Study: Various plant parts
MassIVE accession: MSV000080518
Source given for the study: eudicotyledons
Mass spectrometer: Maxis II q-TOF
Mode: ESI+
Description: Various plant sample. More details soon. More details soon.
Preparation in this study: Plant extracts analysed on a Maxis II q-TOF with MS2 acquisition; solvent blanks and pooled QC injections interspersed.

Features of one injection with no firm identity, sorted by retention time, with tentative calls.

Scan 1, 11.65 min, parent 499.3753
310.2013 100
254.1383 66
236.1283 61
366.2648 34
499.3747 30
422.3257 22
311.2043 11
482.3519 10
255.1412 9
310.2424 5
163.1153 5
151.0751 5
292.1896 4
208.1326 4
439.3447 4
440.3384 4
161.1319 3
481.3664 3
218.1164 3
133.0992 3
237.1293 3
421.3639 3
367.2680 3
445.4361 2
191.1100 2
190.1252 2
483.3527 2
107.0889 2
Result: Formula candidates: C27H51N2O6+ (64% of fragment height). Assuming C27H51N2O6+: fragments: 422.3257 C25H44NO4+, 366.2648 C21H36NO4+, 310.2013 C17H28NO4+, 254.1383 C13H20NO4+, 236.1283 C13H18NO3+, 208.1326 C12H18NO2+, 151.0751 C9H11O2+.

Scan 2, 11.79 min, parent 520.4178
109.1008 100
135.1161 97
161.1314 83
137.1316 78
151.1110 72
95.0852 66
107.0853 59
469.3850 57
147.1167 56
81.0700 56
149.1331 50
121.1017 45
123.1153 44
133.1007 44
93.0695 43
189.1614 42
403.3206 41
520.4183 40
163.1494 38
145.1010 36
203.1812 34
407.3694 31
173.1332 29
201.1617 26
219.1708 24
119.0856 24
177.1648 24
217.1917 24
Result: Fragments with one fitting formula: 173.1332 C13H17+, 145.1010 C11H13+, 119.0856 C9H11+, 109.1008 C8H13+, 107.0853 C8H11+, 95.0852 C7H11+, 93.0695 C7H9+, 81.0700 C6H9+.

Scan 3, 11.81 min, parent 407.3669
407.3666 100 C30H47+ (precursor)
283.2592 14
123.1163 12
135.1169 11
229.1927 11
217.1956 10 C16H25+
121.1001 9
325.2867 9
215.1808 8
149.1319 8
147.1160 8
337.2889 7 C25H37+
177.1631 7 C13H21+
189.1602 7
201.1630 7 C15H21+
257.2281 7
109.0997 6
137.1321 6 C10H17+
338.2957 6 C25H38+•
311.2716 6
81.0700 5 C6H9+
187.1472 5 C14H19+
93.0708 5 C7H9+
203.1804 5
227.1785 5 C17H23+
163.1460 4
191.1847 4
173.1332 4 C13H17+
Result: Best ion formula, uncertain: C30H47+. Estimated probability 0.69.

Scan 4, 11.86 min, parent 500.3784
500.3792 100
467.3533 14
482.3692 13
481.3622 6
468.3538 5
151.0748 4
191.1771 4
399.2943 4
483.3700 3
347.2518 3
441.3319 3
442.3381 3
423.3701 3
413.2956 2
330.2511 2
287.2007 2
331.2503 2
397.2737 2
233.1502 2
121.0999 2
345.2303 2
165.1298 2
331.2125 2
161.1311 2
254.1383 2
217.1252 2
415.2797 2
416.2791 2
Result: Neutral losses: H2O to 482.3692.

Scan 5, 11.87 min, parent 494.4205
425.3773 100
177.1637 100 C13H21+
109.1014 77 C8H13+
203.1800 71
135.1168 51
95.0857 50 C7H11+
149.1322 46
121.1010 44
407.3661 43
147.1170 43
123.1164 40
161.1324 40
395.3670 40 C29H47+
137.1328 38 C10H17+
107.0858 35 C8H11+
81.0704 35 C6H9+
195.1739 35 C13H23O+
175.1480 32
189.1638 32 C14H21+
215.1801 29 C16H23+
231.2105 29 C17H27+
191.1793 27 C14H23+
133.1009 26
163.1478 25
217.1944 23 C16H25+
426.3816 23
205.1957 22 C15H25+
173.1326 22 C13H17+
Result: C30H56NO4+; most likely C30H52O4 as [M+NH4]+. No structure assigned. Estimated probability 0.77.

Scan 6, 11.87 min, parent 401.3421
401.3405 100 C27H45O2+ (precursor)
383.3305 82 C27H43O+
109.1012 32 C8H13+
177.1638 30 C13H21+
149.1318 26
161.1317 25
163.1477 22
135.1162 21
217.1950 20 C16H25+
147.1177 19
137.1325 17 C10H17+
95.0860 17 C7H11+
107.0865 15
121.1002 15
203.1794 15
365.3199 15 C27H41+
187.1469 15
175.1489 15
123.1163 14
81.0695 14 C6H9+
133.1012 13
173.1336 12
189.1641 12 C14H21+
159.1160 11
384.3320 11
209.1529 11 C13H21O2+
205.1961 11
93.0717 10
Result: C27H45O2+; most likely C27H44O2 as [M+H]+. No structure assigned. Estimated probability 0.72.

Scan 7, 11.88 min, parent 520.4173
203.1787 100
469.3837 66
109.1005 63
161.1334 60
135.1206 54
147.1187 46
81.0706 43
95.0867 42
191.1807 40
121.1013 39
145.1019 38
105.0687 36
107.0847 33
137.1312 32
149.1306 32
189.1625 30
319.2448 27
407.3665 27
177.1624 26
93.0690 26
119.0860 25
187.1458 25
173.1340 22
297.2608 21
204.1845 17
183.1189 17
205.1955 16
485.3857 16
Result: Fragments with one fitting formula: 119.0860 C9H11+, 109.1005 C8H13+.

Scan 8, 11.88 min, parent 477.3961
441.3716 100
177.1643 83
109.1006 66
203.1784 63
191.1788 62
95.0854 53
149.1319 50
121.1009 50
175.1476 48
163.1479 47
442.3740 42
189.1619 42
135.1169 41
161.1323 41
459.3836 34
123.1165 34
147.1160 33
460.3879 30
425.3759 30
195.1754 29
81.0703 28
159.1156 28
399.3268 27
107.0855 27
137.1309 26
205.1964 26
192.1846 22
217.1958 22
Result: Fragments with one fitting formula: 109.1006 C8H13+, 107.0855 C8H11+, 95.0854 C7H11+, 81.0703 C6H9+.

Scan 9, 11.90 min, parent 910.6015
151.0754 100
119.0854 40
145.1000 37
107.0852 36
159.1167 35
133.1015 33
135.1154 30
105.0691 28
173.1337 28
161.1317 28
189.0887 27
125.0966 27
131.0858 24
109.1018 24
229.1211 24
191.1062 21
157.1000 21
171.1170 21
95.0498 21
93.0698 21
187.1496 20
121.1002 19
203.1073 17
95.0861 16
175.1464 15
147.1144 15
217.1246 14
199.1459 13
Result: Fragments with one fitting formula: 171.1170 C13H15+, 131.0858 C10H11+, 125.0966 C8H13O+, 119.0854 C9H11+, 109.1018 C8H13+, 107.0852 C8H11+, 95.0861 C7H11+, 95.0498 C6H7O+, 93.0698 C7H9+.

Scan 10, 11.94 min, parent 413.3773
413.3779 100 C29H49O+ (precursor)
395.3656 33 C29H47+
109.1004 24 C8H13+
111.1172 21 C8H15+
149.1320 20
177.1623 18
135.1162 18
221.1894 16 C15H25O+
95.0867 16
189.1622 14
123.1182 13
203.1765 13
195.1767 12
259.2421 12 C19H31+
121.1000 12
137.1314 11 C10H17+
191.1766 11
163.1478 10
205.1949 9 C15H25+
175.1466 9
161.1316 9
331.2987 8 C23H39O+
245.2231 8
81.0703 7 C6H9+
167.1420 7 C11H19O+
396.3716 7
339.3029 7
313.2904 7
Result: Best ion formula, uncertain: C29H49O+. Possibly formed in the source. Estimated probability 0.77.

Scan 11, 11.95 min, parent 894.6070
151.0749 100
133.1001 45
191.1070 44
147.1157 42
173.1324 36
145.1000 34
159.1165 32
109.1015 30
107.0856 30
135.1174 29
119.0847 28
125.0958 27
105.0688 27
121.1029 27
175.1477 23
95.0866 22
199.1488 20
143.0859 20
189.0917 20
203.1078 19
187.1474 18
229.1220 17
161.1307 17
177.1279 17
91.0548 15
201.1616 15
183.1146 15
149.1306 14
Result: Fragments with one fitting formula: 173.1324 C13H17+, 143.0859 C11H11+, 125.0958 C8H13O+, 109.1015 C8H13+, 107.0856 C8H11+, 91.0548 C7H7+. Possible markers: 91.0548 (benzyl or tropylium).

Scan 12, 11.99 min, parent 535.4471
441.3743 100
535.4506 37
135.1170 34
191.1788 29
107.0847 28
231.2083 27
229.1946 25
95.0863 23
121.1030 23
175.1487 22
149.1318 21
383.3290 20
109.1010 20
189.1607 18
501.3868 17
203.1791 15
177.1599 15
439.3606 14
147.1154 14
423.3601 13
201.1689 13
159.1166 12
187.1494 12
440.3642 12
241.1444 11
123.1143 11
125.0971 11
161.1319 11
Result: Formula candidates: C32H59N2O4+ (54% of fragment height). Fragments with one fitting formula: 109.1010 C8H13+.

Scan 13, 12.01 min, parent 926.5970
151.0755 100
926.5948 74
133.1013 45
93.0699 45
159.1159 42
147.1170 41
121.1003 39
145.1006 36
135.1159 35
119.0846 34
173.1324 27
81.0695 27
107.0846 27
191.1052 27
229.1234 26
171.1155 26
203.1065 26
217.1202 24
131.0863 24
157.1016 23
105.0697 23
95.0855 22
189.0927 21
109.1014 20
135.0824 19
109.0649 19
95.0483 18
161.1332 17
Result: Fragments with one fitting formula: 173.1324 C13H17+, 157.1016 C12H13+, 145.1006 C11H13+, 109.1014 C8H13+, 109.0649 C7H9O+, 105.0697 C8H9+, 95.0855 C7H11+, 93.0699 C7H9+, 81.0695 C6H9+.

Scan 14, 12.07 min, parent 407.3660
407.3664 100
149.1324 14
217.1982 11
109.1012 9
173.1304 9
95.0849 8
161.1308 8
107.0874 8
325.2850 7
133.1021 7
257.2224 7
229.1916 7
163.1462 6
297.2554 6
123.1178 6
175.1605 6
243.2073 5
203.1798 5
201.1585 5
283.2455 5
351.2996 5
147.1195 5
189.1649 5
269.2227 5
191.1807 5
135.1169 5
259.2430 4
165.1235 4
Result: The ion is C30H47+. This ion alone may not settle the call.

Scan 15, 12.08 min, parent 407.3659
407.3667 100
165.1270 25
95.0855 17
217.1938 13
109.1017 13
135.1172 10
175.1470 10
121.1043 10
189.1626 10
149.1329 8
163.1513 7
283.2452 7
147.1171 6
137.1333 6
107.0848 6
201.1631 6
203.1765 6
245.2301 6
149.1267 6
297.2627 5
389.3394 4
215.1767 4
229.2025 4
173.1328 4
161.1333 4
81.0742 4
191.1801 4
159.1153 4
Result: Best ion formula, uncertain: C30H47+. This ion alone may not settle the call.

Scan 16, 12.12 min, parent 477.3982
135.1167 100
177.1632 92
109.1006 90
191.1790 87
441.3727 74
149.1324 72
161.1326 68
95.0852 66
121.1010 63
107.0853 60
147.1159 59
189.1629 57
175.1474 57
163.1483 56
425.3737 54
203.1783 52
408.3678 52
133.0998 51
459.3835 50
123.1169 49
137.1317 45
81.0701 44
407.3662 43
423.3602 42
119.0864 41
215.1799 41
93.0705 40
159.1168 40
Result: Fragments with one fitting formula: 137.1317 C10H17+, 109.1006 C8H13+, 107.0853 C8H11+, 95.0852 C7H11+, 93.0705 C7H9+, 81.0701 C6H9+.

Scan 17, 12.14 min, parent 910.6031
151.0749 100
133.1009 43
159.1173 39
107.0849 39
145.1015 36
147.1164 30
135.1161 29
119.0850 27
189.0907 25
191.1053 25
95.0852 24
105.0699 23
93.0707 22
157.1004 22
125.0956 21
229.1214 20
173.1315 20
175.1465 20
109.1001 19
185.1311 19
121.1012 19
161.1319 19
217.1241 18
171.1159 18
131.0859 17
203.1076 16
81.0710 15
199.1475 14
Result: Fragments with one fitting formula: 157.1004 C12H13+, 145.1015 C11H13+, 131.0859 C10H11+, 119.0850 C9H11+, 107.0849 C8H11+, 105.0699 C8H9+, 95.0852 C7H11+.

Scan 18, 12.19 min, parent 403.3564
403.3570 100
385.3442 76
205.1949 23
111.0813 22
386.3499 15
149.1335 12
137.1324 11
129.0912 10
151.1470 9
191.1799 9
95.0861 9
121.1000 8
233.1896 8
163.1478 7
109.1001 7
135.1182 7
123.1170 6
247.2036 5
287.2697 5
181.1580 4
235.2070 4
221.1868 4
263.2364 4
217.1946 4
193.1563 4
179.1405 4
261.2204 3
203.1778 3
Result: The ion is C27H47O2+. This scan alone may not settle the call.

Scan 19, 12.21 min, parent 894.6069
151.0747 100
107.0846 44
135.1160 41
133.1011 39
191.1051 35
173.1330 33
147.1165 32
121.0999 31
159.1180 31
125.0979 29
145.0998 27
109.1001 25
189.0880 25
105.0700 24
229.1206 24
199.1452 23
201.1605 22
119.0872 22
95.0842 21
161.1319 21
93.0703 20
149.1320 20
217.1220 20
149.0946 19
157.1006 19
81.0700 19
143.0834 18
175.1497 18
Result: Fragments with one fitting formula: 173.1330 C13H17+, 157.1006 C12H13+, 105.0700 C8H9+, 93.0703 C7H9+, 81.0700 C6H9+.
